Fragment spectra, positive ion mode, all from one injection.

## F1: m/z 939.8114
95.0852 31 C7H11+
109.1006 30 C8H13+
111.1159 19 C8H15+
121.1017 24 C9H13+
128.9225 15
149.1320 30 C11H17+
223.1499 16
288.8535 17
291.2321 100 C19H31O2+
393.7364 14
517.7177 15
532.1148 15
553.8269 16
592.0468 15
592.1048 15
593.5435 21 C40H69N2O+
642.5541 31
724.5593 17
ID: Ion formula probably C59H107N2O6+. This ion alone may not settle the call. Confidence 0.85. RT 27.6 min.

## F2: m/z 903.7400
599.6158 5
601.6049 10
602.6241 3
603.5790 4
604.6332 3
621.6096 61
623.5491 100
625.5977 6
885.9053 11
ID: The ion is C57H100NaO6+. This scan alone may not settle the call. RT 27.3 min.

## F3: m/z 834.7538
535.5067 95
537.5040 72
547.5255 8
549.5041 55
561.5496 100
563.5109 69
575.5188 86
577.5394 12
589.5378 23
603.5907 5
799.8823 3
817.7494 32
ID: The ion is C52H100NO6+. RT 27.4 min.

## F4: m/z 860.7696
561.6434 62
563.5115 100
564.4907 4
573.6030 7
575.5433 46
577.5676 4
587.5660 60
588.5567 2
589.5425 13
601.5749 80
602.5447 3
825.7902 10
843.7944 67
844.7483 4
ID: Ion formula probably C54H102NO6+. RT 27.5 min.

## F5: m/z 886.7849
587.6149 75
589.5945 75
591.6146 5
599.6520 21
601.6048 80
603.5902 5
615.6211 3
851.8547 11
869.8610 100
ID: The ion is C56H104NO6+. This scan alone may not settle the call. RT 27.5 min.

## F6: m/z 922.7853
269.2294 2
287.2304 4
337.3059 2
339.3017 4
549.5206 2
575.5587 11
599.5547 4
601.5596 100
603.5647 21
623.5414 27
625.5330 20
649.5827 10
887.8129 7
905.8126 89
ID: The ion is C59H104NO6+. RT 27.2 min.

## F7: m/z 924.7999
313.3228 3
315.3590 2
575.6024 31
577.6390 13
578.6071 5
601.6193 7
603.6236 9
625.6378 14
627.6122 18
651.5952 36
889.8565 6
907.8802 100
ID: Ion formula probably C59H106NO6+. RT 27.5 min.

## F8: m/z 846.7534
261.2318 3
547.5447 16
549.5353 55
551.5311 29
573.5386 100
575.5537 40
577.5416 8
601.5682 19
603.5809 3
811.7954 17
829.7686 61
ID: The ion is C53H100NO6+. This scan alone may not settle the call. Much of the strong signal is not assigned to this ion. RT 27.4 min.

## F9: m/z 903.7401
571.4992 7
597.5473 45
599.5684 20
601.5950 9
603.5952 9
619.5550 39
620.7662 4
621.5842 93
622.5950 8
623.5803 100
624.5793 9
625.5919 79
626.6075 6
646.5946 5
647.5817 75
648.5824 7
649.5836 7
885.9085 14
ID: Ion formula probably C57H100NaO6+. This scan alone may not settle the call. RT 27.5 min.

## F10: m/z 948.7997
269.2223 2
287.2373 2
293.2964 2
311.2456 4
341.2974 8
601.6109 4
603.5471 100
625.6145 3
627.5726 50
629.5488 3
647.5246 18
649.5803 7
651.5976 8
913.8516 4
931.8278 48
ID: The ion is C61H106NO6+. This scan alone may not settle the call. RT 27.6 min.

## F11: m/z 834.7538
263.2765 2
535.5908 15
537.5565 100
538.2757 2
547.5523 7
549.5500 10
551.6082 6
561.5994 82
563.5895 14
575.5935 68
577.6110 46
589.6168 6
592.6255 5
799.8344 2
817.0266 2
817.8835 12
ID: Ion formula probably C52H100NO6+. This scan alone may not settle the call. RT 27.6 min.

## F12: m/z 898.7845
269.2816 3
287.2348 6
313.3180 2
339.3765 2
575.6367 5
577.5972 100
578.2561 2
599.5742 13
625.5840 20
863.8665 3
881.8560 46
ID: Ion formula probably C57H104NO6+. RT 27.6 min.

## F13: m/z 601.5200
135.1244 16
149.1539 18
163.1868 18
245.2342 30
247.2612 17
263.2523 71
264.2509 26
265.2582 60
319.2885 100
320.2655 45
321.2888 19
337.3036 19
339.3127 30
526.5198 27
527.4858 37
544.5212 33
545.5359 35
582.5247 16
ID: Ion formula probably C39H69O4+. This scan alone may not settle the call. Much of the strong signal is not assigned to this ion. RT 27.3 min.

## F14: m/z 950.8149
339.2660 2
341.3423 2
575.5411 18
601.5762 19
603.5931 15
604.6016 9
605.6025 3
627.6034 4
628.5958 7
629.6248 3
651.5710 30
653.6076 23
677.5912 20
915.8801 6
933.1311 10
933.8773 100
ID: Ion formula probably C61H108NO6+. RT 27.6 min.

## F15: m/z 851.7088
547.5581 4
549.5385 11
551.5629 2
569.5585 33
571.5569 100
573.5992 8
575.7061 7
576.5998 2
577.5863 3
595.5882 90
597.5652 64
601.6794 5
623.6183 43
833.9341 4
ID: The ion is C53H96NaO6+. This scan alone may not settle the call. RT 27.3 min.

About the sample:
Organism or sample type: Homo sapiens
Acquired on: LTQ Velos ETD
Preparation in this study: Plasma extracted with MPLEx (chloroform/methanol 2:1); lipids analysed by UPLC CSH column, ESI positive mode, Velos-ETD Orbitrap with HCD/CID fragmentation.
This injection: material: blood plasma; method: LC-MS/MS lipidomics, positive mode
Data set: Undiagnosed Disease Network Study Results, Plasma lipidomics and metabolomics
